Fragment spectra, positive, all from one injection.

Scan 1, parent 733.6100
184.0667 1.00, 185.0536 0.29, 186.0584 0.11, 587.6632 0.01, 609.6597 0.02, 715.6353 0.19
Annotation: Best ion formula, uncertain: C41H84N2O6P+. The selected precursor is its M+2 isotope peak. RT = 1211 s

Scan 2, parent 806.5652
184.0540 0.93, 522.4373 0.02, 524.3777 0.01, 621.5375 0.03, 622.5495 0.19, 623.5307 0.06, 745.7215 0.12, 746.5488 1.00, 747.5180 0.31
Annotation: Best ion formula, uncertain: C46H81NO8P+. (p = 0.65). RT = 1053 s.
Assigned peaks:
m/z 747.5180 C43H74NO7P+•
m/z 746.5488 C44H77NO6P+ (loss of C2H4O2)

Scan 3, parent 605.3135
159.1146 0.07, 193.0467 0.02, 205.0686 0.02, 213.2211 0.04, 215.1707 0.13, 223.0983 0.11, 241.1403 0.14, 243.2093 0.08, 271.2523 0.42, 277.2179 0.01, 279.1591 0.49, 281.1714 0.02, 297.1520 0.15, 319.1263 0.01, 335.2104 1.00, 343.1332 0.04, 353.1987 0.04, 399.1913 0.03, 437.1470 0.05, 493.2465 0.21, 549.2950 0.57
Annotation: The ion is C33H51O6P2+. This scan alone may not settle the call. RT = 1207 s

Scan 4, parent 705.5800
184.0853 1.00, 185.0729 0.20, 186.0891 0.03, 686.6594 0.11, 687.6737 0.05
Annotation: Best ion formula, uncertain: C40H82O7P+. This scan alone may not settle the call. (p = 0.70). RT = 1092 s

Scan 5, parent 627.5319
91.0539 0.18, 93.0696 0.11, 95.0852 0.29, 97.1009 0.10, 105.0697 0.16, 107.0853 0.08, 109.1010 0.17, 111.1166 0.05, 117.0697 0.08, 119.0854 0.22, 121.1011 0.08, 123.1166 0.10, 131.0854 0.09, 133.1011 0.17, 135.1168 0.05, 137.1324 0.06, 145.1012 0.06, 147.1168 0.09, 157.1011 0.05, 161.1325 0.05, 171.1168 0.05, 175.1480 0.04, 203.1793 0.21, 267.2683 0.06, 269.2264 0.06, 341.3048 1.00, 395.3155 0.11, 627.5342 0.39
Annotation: Best ion formula, uncertain: C41H71O4+. RT = 1025 s.
Assigned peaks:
m/z 627.5342 C41H71O4+ (precursor)
m/z 395.3155 C24H43O4+
m/z 341.3048 C21H41O3+
m/z 269.2264 C20H29+
m/z 267.2683 C18H35O+
m/z 203.1793 C15H23+
m/z 175.1480 C13H19+
m/z 171.1168 C13H15+
m/z 161.1325 C12H17+
m/z 157.1011 C12H13+
m/z 147.1168 C11H15+
m/z 145.1012 C11H13+
m/z 137.1324 C10H17+
m/z 135.1168 C10H15+
m/z 133.1011 C10H13+
m/z 131.0854 C10H11+
m/z 123.1166 C9H15+
m/z 121.1011 C9H13+
m/z 119.0854 C9H11+
m/z 117.0697 C9H9+
m/z 111.1166 C8H15+
m/z 109.1010 C8H13+
m/z 107.0853 C8H11+
m/z 105.0697 C8H9+
m/z 97.1009 C7H13+
m/z 95.0852 C7H11+
m/z 93.0696 C7H9+
m/z 91.0539 C7H7+

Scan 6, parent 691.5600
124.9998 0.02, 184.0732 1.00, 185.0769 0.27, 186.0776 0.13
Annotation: Likely inorganic or metal-containing ion. This scan alone may not settle the call. (p = 0.78). RT = 1023 s

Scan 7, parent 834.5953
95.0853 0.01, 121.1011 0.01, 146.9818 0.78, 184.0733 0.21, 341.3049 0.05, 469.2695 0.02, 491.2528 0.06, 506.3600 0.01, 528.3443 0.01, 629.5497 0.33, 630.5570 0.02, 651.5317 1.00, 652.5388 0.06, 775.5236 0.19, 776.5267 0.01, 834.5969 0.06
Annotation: Best ion formula, uncertain: C46H86NNaO8P+. Class: Glycerophospholipids. (p = 0.59). RT = 1284 s.
Assigned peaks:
m/z 834.5969 C46H86NNaO8P+ (precursor)
m/z 775.5236 C43H77NaO8P+ (loss of C3H9N)
m/z 491.2528 C25H41NaO6P+
m/z 341.3049 C21H41O3+
m/z 146.9818 C2H5NaO4P+

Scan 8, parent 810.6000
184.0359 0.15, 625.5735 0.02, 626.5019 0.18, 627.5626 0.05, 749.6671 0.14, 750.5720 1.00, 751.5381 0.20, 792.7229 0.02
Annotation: Best ion formula, uncertain: C46H85NO8P+. Some main peaks are unassigned, so the spectrum may be mixed. RT = 1244 s

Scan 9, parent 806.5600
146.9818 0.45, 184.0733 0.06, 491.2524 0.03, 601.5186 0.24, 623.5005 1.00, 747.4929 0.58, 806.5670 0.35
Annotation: Likely the lipid PC 36:3 (C44H82NO8P, [M+Na]+). (p = 0.84). RT = 1165 s.
Assigned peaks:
m/z 806.5670 C44H82NNaO8P+ (precursor)
m/z 747.4929 C41H73NaO8P+ (loss of C3H9N)
m/z 146.9818 C2H5NaO4P+

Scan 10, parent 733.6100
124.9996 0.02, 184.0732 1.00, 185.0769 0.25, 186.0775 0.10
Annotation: Best ion formula, uncertain: C41H84N2O6P+. The selected precursor is its M+2 isotope peak. (p = 0.54). RT = 1211 s

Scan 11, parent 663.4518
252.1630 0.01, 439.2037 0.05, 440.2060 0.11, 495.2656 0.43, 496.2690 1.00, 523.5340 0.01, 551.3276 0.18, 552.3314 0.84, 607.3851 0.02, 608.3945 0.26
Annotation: [M+H]+ of C42H63O4P, probably Tris(2,4-di-tert-butylphenyl)phosphate, CC(C)(C)c1ccc(OP(=O)(Oc2ccc(C(C)(C)C)cc2C(C)(C)C)Oc2ccc(C(C)(C)C)cc2C(C)(C)C)c(C(C)(C)C)c1. RT = 1257 s

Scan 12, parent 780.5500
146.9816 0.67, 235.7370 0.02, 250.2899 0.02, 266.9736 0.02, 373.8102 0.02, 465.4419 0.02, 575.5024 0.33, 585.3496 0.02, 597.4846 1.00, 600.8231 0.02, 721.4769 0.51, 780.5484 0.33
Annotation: Ion C42H80NNaO8P+, likely [M+Na]+ of C42H80NO8P; structure open. Class: Glycerophospholipids. (p = 0.83). RT = 1127 s.
Assigned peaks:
m/z 780.5484 C42H80NNaO8P+ (precursor)
m/z 721.4769 C39H71NaO8P+ (loss of C3H9N)
m/z 146.9816 C2H5NaO4P+

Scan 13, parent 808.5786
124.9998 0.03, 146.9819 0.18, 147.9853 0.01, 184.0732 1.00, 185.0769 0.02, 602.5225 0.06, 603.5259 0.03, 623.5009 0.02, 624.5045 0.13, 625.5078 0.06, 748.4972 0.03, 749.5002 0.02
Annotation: Tentatively the lipid PC 38:5 (C46H82NO8P, [M+H]+). (p = 0.56). RT = 1145 s.
Assigned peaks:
m/z 184.0732 C5H15NO4P+

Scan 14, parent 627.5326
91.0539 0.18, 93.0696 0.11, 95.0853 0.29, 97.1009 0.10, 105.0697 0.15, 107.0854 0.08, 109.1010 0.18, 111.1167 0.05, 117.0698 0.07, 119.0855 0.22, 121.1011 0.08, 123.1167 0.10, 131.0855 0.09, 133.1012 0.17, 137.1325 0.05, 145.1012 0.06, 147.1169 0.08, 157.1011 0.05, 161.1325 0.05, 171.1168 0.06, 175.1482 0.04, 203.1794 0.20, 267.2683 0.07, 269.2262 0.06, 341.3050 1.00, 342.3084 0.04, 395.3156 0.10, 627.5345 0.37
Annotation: Best ion formula, uncertain: C41H71O4+. RT = 1014 s.
Assigned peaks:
m/z 627.5345 C41H71O4+ (precursor)
m/z 395.3156 C24H43O4+
m/z 341.3050 C21H41O3+
m/z 269.2262 C20H29+
m/z 267.2683 C18H35O+
m/z 203.1794 C15H23+
m/z 175.1482 C13H19+
m/z 171.1168 C13H15+
m/z 161.1325 C12H17+
m/z 157.1011 C12H13+
m/z 147.1169 C11H15+
m/z 145.1012 C11H13+
m/z 137.1325 C10H17+
m/z 133.1012 C10H13+
m/z 131.0855 C10H11+
m/z 123.1167 C9H15+
m/z 121.1011 C9H13+
m/z 119.0855 C9H11+
m/z 117.0698 C9H9+
m/z 111.1167 C8H15+
m/z 109.1010 C8H13+
m/z 107.0854 C8H11+
m/z 105.0697 C8H9+
m/z 97.1009 C7H13+
m/z 95.0853 C7H11+
m/z 93.0696 C7H9+
m/z 91.0539 C7H7+

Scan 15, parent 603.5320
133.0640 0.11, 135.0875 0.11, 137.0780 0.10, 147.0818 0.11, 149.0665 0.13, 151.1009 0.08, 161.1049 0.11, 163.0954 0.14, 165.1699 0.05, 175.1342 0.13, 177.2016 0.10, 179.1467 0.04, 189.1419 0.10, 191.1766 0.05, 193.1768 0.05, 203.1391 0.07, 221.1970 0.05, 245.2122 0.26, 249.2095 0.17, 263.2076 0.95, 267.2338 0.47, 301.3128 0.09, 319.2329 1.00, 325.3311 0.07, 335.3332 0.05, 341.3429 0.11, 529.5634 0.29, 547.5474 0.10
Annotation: Best ion formula, uncertain: C39H71O4+. Some main peaks are unassigned, so the spectrum may be mixed. RT = 1042 s

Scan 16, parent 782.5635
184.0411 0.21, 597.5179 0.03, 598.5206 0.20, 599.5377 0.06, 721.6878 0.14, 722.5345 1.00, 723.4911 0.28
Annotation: Best ion formula, uncertain: C44H81NO8P+. This scan alone may not settle the call. Some main peaks are unassigned, so the spectrum may be mixed. RT = 1127 s

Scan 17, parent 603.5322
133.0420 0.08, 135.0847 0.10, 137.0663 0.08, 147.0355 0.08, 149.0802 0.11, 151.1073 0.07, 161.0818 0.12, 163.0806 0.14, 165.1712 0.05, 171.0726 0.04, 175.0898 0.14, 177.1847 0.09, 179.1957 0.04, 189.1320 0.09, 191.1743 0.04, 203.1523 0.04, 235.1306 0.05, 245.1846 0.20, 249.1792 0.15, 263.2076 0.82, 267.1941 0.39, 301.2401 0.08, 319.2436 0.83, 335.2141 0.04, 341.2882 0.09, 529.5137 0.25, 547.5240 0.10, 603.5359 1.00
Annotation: Best ion formula, uncertain: C39H71O4+. RT = 1033 s

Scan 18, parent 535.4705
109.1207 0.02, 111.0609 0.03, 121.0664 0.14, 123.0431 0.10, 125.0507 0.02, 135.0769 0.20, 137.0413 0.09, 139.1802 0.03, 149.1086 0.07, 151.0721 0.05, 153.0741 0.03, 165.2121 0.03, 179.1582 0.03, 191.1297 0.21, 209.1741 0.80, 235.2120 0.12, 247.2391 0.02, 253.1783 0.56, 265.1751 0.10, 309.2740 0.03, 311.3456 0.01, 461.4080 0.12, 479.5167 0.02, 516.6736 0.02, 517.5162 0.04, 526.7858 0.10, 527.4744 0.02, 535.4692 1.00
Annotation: The ion is C34H63O4+. This scan alone may not settle the call. Some main peaks are unassigned, so the spectrum may be mixed. RT = 1073 s

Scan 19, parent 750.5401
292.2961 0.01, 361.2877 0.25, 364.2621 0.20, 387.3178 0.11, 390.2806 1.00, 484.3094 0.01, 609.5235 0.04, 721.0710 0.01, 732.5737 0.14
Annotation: Best ion formula, uncertain: C43H77NO7P+. (p = 0.74). RT = 1214 s.
Assigned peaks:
m/z 390.2806 C27H36NO+

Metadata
Species: Homo sapiens
Mass spectrometer: LTQ Velos ETD
Clinical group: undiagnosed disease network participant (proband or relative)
Material: blood plasma
Method: LC-MS/MS lipidomics, positive mode
Study: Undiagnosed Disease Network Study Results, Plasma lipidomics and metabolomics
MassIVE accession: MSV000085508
